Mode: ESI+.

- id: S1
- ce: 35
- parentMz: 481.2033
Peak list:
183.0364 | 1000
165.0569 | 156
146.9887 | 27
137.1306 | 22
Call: No annotation. RT 20.4 min.

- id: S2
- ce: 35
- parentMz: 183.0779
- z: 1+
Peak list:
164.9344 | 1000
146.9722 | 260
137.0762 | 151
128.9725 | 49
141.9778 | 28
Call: Best ion formula, uncertain: C6H16O4P+. Much of the strong signal is not assigned to this ion. The spectrum may be mixed. RT 19.8 min.

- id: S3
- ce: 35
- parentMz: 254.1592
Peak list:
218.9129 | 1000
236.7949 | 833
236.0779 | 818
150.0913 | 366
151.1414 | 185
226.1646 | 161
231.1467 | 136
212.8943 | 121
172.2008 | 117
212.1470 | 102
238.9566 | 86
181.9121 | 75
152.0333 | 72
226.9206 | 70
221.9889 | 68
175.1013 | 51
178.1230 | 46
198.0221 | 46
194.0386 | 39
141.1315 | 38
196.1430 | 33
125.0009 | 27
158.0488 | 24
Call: Losses from the precursor: CO to 226.1646. RT 22.5 min.

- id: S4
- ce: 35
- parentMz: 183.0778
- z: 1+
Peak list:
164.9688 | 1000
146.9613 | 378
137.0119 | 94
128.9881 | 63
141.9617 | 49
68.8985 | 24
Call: Best ion formula, uncertain: C6H16O4P+. Much of the strong signal is not assigned to this ion. The spectrum may be mixed. RT 21.9 min.

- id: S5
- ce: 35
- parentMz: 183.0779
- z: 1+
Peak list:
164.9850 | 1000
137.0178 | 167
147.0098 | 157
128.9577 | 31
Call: Best ion formula, uncertain: C6H16O4P+. Much of the strong signal is not assigned to this ion. The spectrum may be mixed. RT 21.0 min.

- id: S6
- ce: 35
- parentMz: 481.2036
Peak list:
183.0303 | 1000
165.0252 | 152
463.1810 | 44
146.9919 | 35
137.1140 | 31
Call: Unknown. The spectrum may be mixed. RT 19.2 min.

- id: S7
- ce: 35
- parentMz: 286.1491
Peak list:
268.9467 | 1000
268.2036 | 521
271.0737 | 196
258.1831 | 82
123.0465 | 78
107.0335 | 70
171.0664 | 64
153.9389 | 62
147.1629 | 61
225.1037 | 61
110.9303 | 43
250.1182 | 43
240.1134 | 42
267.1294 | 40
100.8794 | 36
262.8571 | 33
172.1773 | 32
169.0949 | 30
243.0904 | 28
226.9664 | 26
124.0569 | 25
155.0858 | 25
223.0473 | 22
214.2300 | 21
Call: No annotation. RT 23.0 min.

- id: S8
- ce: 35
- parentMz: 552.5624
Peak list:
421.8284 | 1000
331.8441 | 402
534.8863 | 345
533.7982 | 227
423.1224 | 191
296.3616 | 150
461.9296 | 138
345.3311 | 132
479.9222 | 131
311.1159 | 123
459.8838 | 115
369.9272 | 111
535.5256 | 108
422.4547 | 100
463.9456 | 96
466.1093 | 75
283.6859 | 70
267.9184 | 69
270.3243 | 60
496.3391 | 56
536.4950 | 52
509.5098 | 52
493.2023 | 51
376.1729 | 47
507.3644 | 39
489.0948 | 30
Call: Likely inorganic or metal-containing ion. Confidence 0.65. RT 18.3 min.

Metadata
Listed for the study as a whole: Petroselinum crispum, blank sample
Mass spectrometer: LTQ-FT (Thermo Fisher Scientific)
Sample metadata: cultivar: Paramount; organism: Petroselinum crispum; tissue: shoot; treatment: greenhouse grown, 15N labeled
Dataset: LC-MS analysis of parsley
